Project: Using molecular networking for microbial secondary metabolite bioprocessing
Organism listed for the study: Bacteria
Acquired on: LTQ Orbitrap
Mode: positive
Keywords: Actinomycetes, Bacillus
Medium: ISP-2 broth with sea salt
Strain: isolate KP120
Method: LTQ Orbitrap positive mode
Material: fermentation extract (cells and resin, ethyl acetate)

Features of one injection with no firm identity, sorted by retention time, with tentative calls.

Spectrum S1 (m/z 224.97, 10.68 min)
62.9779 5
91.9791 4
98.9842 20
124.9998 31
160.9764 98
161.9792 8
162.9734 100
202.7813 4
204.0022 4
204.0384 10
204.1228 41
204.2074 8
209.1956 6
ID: Likely inorganic or metal-containing ion. (p = 0.80)

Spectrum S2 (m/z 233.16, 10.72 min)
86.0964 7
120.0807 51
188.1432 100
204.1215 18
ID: Fragments with one fitting formula: 86.0964 C5H12N+.

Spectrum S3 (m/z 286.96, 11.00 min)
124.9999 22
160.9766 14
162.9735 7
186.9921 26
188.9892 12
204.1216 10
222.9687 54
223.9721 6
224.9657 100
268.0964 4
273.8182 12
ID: Likely inorganic or metal-containing ion. (p = 0.80)

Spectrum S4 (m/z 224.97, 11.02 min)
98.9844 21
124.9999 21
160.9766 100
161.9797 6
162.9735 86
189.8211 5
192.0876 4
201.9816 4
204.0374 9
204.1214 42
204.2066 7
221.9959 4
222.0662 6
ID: Likely inorganic or metal-containing ion. (p = 0.80)

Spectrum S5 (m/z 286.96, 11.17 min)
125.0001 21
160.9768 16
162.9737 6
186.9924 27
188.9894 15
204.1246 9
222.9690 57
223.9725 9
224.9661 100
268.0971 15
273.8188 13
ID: Likely inorganic or metal-containing ion. (p = 0.80)

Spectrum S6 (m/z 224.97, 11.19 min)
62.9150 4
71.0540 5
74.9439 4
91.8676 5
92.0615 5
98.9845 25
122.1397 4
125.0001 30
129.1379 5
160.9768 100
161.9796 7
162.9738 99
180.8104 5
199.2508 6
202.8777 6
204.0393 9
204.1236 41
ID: Likely inorganic or metal-containing ion. (p = 0.80)

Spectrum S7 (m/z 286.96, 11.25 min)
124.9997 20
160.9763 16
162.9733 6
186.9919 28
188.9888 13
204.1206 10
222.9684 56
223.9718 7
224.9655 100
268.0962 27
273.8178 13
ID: Likely inorganic or metal-containing ion. (p = 0.80)

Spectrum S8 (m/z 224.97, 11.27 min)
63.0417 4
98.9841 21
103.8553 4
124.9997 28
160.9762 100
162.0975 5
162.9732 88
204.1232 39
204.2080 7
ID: Likely inorganic or metal-containing ion. (p = 0.80)

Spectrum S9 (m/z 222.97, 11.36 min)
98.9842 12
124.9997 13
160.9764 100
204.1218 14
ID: Probably not a sample metabolite as such: calcium adduct ion, CaC8H6NO2Cl+. (p = 0.63)

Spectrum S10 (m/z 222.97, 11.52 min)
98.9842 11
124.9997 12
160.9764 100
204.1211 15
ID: Probably not a sample metabolite as such: calcium adduct ion, CaC8H6NO2Cl+. (p = 0.63)

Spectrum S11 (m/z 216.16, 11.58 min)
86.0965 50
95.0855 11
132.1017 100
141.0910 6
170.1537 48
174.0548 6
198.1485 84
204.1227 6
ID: Fragments with one fitting formula: 170.1537 C10H20NO+, 141.0910 C8H13O2+, 132.1017 C6H14NO2+, 95.0855 C7H11+, 86.0965 C5H12N+. Often a marker: 86.0965 (leucine or isoleucine immonium); isomers are possible.

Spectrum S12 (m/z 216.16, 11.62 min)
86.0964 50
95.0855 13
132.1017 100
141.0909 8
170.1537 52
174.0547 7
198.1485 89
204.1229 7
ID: Fragments with one fitting formula: 170.1537 C10H20NO+, 141.0909 C8H13O2+, 132.1017 C6H14NO2+, 95.0855 C7H11+, 86.0964 C5H12N+. Often a marker: 86.0964 (leucine or isoleucine immonium); isomers are possible.

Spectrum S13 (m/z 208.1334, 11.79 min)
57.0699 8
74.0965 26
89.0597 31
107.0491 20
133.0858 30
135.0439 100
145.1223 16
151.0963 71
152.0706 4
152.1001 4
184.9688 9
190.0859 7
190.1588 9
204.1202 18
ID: Fragments with one fitting formula: 107.0491 C7H7O+, 89.0597 C4H9O2+, 74.0965 C4H12N+, 57.0699 C4H9+. Often a marker: 89.0597 (polyethylene glycol unit); isomers are possible.

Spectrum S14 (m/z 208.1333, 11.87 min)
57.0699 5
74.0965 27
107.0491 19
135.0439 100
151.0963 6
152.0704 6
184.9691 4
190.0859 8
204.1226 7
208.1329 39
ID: Fragments with one fitting formula: 152.0704 C8H10NO2+, 107.0491 C7H7O+, 74.0965 C4H12N+, 57.0699 C4H9+.

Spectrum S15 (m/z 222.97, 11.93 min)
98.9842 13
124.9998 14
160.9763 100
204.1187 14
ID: Probably not a sample metabolite as such: calcium adduct ion, CaC8H6NO2Cl+. (p = 0.63)

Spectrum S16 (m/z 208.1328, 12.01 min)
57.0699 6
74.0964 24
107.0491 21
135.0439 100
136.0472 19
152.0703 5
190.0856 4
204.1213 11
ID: Fragments with one fitting formula: 152.0703 C8H10NO2+, 107.0491 C7H7O+, 74.0964 C4H12N+, 57.0699 C4H9+.

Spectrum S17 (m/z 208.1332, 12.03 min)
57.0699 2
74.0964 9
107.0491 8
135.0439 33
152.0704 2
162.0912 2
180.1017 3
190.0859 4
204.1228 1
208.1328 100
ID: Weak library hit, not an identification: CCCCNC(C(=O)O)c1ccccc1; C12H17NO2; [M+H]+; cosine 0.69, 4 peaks. Fragments with one fitting formula: 152.0704 C8H10NO2+, 107.0491 C7H7O+, 74.0964 C4H12N+, 57.0699 C4H9+.

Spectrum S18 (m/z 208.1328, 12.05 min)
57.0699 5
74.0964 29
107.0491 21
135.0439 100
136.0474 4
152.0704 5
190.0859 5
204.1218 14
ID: Fragments with one fitting formula: 107.0491 C7H7O+, 74.0964 C4H12N+, 57.0699 C4H9+.

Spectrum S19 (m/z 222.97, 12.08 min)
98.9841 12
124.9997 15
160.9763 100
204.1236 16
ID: Probably not a sample metabolite as such: calcium adduct ion, CaC8H6NO2Cl+. (p = 0.63)

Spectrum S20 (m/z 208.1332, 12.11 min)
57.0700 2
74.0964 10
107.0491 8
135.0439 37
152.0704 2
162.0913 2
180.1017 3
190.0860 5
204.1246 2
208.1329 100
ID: Fragments with one fitting formula: 107.0491 C7H7O+, 74.0964 C4H12N+, 57.0700 C4H9+.

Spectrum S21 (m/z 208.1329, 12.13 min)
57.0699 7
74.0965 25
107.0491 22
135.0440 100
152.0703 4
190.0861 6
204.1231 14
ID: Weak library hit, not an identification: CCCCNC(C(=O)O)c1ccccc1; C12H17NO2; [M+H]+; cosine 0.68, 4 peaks. Fragments with one fitting formula: 107.0491 C7H7O+, 74.0965 C4H12N+, 57.0699 C4H9+.

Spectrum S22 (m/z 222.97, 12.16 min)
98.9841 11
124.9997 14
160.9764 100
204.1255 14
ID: Probably not a sample metabolite as such: calcium adduct ion, CaC8H6NO2Cl+. (p = 0.63)

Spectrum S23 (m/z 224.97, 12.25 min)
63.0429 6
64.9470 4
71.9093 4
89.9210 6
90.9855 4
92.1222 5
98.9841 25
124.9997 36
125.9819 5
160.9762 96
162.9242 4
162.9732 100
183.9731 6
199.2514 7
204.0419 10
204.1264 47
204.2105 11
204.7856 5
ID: Likely inorganic or metal-containing ion. (p = 0.80)

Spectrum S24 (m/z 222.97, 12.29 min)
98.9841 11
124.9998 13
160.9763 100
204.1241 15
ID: Probably not a sample metabolite as such: calcium adduct ion, CaC8H6NO2Cl+. (p = 0.63)

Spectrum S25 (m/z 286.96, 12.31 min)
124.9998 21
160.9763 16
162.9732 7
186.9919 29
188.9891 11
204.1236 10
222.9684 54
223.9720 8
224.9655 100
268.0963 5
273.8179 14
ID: Likely inorganic or metal-containing ion. (p = 0.80)
